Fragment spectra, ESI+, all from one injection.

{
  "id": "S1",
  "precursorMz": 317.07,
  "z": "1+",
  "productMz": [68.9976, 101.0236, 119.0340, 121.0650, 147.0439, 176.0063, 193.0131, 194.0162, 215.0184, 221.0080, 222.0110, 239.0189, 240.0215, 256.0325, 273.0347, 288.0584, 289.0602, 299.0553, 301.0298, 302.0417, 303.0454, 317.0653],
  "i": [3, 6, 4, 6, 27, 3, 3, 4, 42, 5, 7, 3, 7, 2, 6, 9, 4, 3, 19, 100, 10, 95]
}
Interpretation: Small ions: 121.0650 C8H9O+, 101.0236 C4H5O3+. Eluted at 2.1 min.

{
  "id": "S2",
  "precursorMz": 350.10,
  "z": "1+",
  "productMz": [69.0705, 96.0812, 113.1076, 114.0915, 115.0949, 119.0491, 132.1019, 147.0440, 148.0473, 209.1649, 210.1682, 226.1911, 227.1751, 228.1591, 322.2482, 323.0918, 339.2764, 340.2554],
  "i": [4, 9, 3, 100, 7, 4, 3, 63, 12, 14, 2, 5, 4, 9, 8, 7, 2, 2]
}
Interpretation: Small ions: 114.0915 C6H12NO+, 96.0812 C6H10N+. Eluted at 2.0 min.

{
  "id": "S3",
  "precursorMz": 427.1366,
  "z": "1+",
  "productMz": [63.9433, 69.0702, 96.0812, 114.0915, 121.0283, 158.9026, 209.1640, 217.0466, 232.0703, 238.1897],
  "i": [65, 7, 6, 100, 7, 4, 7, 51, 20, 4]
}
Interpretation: Small ions: 114.0915 C6H12NO+, 96.0812 C6H10N+, 69.0702 C5H9+. Eluted at 2.7 min.

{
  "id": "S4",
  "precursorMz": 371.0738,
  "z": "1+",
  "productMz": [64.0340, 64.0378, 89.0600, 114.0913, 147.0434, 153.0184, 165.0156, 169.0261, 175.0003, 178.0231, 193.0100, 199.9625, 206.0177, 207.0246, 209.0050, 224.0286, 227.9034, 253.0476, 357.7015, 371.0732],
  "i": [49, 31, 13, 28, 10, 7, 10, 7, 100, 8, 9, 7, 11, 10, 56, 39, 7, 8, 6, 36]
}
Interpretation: Small ions: 114.0913 C6H12NO+, 89.0600 C4H9O2+. Eluted at 2.0 min.

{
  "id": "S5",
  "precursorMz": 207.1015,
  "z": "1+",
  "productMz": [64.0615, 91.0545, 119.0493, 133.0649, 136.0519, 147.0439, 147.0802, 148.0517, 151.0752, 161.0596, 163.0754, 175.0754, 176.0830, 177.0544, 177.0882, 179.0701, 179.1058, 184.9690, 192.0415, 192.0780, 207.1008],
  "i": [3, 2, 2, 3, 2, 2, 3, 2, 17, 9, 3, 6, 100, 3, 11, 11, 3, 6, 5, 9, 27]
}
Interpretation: Unknown. Eluted at 2.6 min.

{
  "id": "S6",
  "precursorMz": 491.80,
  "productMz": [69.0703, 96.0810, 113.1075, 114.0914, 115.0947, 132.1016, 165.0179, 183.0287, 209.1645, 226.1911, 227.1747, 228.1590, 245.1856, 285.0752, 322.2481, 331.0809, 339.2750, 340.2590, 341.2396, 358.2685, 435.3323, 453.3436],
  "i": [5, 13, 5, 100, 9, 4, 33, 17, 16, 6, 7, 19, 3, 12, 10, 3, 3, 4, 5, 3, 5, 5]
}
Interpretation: Small ions: 114.0914 C6H12NO+, 113.1075 C6H13N2+, 96.0810 C6H10N+. Eluted at 2.8 min.

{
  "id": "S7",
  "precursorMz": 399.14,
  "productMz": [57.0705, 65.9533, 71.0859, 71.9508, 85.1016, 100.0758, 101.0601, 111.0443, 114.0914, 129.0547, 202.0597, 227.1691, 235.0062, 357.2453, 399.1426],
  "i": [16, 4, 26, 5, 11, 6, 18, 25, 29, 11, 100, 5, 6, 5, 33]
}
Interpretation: Small ions: 129.0547 C6H9O3+, 114.0914 C6H12NO+, 111.0443 C6H7O2+, 101.0601 C5H9O2+, 100.0758 C5H10NO+, 85.1016 C6H13+, 71.0859 C5H11+, 57.0705 C4H9+. Eluted at 2.1 min.

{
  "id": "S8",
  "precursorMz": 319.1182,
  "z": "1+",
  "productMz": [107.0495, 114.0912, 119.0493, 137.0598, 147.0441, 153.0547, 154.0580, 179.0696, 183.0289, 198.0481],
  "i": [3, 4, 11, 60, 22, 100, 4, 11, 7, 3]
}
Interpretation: Small ions: 153.0547 C8H9O3+. Eluted at 2.7 min.

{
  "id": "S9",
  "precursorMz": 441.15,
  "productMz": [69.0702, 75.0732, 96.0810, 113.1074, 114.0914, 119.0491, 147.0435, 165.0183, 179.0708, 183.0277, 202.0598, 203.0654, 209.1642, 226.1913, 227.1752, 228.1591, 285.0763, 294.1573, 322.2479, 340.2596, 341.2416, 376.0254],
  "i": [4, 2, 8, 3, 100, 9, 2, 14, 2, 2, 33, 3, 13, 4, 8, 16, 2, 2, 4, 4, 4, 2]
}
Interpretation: Small ions: 114.0914 C6H12NO+, 96.0810 C6H10N+. Eluted at 2.8 min.

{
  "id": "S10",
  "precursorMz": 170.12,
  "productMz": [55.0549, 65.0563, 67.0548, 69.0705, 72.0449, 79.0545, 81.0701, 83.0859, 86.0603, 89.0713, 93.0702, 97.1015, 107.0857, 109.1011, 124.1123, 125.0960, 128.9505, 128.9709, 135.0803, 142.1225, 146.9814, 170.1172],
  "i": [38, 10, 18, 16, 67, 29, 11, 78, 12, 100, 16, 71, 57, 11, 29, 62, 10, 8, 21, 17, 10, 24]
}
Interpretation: Small ions: 72.0449 C3H6NO+, 69.0705 C5H9+, 67.0548 C5H7+. Eluted at 1.8 min.

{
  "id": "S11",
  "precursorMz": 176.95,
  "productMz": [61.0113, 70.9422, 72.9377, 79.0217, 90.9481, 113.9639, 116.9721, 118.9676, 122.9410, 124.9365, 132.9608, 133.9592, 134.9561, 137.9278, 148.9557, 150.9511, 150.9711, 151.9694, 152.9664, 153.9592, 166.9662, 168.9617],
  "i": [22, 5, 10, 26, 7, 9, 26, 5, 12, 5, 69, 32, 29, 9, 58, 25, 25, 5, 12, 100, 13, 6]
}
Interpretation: Reads as inorganic or metal-containing ion. Confidence 0.80. Eluted at 0.9 min.

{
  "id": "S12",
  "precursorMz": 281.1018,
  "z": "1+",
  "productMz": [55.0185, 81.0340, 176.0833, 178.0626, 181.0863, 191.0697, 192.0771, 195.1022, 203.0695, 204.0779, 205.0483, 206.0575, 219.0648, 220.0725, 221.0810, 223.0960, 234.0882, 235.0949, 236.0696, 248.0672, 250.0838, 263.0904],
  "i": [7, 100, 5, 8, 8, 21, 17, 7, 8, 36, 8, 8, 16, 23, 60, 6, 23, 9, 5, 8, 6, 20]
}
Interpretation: Small ions: 81.0340 C5H5O+. Eluted at 1.5 min.

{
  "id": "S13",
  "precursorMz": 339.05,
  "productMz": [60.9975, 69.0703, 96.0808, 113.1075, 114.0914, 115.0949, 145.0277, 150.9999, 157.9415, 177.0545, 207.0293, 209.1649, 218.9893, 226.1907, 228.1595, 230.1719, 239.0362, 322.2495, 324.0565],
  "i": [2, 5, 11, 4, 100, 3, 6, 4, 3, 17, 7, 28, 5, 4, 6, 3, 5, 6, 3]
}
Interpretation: Small ions: 114.0914 C6H12NO+, 96.0808 C6H10N+, 69.0703 C5H9+. Eluted at 2.5 min.

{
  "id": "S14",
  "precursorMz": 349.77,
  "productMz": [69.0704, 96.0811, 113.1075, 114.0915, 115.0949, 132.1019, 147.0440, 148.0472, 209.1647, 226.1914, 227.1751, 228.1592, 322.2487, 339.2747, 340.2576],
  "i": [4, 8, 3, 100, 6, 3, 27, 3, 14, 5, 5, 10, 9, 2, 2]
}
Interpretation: Small ions: 114.0915 C6H12NO+, 96.0811 C6H10N+. Eluted at 2.0 min.

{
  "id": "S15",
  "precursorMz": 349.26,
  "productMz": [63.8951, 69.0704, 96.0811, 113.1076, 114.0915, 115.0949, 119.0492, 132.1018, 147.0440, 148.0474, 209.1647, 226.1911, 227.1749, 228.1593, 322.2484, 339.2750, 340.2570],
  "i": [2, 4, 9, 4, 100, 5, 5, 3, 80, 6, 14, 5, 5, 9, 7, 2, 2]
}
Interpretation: Small ions: 114.0915 C6H12NO+, 96.0811 C6H10N+. Eluted at 2.0 min.

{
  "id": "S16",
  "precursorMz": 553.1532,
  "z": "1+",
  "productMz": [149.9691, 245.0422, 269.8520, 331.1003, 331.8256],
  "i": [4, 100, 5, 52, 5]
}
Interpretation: Unassigned. Eluted at 1.5 min.

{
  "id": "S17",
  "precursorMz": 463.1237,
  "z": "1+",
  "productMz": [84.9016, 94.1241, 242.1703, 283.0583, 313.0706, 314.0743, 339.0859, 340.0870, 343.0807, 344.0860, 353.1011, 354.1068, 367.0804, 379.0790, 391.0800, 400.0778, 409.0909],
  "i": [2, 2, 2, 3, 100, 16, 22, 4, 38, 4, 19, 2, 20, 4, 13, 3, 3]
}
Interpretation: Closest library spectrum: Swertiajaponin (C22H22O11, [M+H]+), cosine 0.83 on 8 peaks; too weak to name it. Eluted at 1.8 min.

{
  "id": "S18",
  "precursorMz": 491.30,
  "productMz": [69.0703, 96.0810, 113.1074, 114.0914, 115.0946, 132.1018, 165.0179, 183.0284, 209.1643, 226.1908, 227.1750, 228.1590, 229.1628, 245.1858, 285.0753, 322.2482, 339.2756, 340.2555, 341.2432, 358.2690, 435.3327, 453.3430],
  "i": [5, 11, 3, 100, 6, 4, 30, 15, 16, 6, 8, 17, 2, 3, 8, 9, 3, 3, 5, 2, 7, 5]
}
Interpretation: Small ions: 114.0914 C6H12NO+, 96.0810 C6H10N+. Eluted at 2.8 min.

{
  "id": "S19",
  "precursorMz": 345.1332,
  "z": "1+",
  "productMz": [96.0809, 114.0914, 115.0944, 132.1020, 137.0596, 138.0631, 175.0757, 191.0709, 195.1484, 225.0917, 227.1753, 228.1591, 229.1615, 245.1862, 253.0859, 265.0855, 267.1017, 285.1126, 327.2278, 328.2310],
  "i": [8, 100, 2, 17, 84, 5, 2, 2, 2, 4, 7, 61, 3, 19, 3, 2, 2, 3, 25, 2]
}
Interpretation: Small ions: 132.1020 C6H14NO2+, 114.0914 C6H12NO+, 96.0809 C6H10N+. Eluted at 1.7 min.

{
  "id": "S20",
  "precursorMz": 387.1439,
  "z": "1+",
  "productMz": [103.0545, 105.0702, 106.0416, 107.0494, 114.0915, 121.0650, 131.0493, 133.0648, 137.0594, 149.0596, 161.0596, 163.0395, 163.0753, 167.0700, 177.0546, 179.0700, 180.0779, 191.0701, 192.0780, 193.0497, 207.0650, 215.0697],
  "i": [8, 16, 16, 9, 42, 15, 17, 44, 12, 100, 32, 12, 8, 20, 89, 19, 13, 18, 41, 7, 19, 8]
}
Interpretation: Small ions: 121.0650 C8H9O+, 114.0915 C6H12NO+, 107.0494 C7H7O+, 105.0702 C8H9+, 103.0545 C8H7+. Eluted at 2.6 min.

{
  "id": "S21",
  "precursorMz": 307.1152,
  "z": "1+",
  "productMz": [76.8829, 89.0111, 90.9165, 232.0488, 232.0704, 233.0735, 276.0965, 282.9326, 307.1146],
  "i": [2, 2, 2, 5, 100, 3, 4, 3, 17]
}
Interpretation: Not annotated. Eluted at 1.8 min.

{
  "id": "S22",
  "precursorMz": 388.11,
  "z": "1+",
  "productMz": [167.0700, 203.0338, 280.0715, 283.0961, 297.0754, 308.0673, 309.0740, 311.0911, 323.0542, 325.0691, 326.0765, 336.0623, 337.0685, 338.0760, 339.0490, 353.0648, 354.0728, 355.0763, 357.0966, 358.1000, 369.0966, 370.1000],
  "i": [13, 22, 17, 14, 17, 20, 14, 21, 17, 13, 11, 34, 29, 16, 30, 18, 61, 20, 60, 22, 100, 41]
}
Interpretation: Ion C20H19O8+, likely [M+H]+ of C20H18O8; structure open. What was isolated is the M+1 isotope of that ion. Confidence 0.75. Eluted at 2.2 min.

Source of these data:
Organism or sample type: Euphorbiaceae
Mass spectrometer: Q-Exactive Plus
Preparation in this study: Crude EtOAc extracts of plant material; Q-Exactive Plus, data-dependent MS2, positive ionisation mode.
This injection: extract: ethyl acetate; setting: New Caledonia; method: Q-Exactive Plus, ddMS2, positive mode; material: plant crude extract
Data set: New Caledonian Euphorbiaceae part1
